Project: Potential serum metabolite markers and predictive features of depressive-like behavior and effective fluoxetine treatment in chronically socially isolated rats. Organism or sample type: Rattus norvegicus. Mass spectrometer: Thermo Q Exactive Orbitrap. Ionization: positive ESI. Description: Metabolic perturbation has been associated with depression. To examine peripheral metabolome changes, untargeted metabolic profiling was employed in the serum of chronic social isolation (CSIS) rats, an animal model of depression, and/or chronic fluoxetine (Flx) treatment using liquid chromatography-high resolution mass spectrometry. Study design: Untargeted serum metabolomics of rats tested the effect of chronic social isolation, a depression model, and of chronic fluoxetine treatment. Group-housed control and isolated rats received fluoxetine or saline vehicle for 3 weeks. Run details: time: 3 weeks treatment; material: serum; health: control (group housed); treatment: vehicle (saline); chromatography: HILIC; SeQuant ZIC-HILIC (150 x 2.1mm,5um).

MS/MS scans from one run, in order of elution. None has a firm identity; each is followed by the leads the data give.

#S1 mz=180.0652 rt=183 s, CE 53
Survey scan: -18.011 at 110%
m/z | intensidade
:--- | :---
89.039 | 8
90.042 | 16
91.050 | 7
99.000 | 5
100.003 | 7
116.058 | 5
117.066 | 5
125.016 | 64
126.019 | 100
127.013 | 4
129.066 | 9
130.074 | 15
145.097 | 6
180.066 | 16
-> Ion formula C11H12Cl+; adduct and structure open. What was isolated is the M+1 isotope of that ion.

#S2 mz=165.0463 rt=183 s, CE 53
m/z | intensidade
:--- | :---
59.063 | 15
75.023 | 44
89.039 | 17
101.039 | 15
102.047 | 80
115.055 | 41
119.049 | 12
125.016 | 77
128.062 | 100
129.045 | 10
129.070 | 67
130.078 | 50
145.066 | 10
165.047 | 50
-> Mass differences fit HCl to 129.070. The spectrum may be mixed.

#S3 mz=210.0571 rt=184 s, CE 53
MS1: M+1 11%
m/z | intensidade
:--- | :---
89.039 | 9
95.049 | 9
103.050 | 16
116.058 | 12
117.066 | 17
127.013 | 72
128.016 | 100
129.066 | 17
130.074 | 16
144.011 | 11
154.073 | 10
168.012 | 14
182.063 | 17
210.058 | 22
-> Likely iron adduct ion: FeC9H16NO+. A better scan would help confirm this.

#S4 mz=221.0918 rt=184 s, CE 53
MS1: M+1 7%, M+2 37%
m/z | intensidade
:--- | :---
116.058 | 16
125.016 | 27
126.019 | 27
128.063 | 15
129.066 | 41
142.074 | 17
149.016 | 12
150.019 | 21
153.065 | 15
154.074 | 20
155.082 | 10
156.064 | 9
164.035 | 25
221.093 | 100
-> Ion formula C13H15ClN+; adduct and structure open. What was isolated is the M+1 isotope of that ion.

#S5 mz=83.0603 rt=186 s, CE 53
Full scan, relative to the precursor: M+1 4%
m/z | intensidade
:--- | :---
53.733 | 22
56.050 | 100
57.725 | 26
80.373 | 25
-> Likely formula C4H6N2 ([M+H]+, ion C4H7N2+). A better scan would help confirm this.
Candidates for C4H6N2 [M+H]+, with the chance of each: Fomepizole, Cc1cn[nH]c1 0.34; 4-methylimidazole, Cc1cnc[nH]1 0.06; none of these 0.60
Peak assignments: m/z 56.050 C3H6N+ (loss of HCN)

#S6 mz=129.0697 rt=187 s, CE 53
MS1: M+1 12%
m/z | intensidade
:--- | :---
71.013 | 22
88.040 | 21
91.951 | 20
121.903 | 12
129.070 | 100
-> Ion formula probably C10H9+. A better scan would help confirm this.

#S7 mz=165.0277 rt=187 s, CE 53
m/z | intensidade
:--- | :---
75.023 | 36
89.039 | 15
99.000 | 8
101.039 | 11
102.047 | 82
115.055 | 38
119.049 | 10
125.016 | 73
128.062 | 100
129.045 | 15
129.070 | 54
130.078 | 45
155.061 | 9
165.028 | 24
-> Likely formula C10H7Cl ([M+H]+, ion C10H8Cl+). What was isolated is the M+2 isotope of that ion. The spectrum may be mixed.

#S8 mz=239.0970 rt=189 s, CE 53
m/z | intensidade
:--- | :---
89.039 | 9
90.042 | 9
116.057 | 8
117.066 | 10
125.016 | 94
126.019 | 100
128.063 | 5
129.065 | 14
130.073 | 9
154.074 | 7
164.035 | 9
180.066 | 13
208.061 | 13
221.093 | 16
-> Unknown. The spectrum may be mixed.
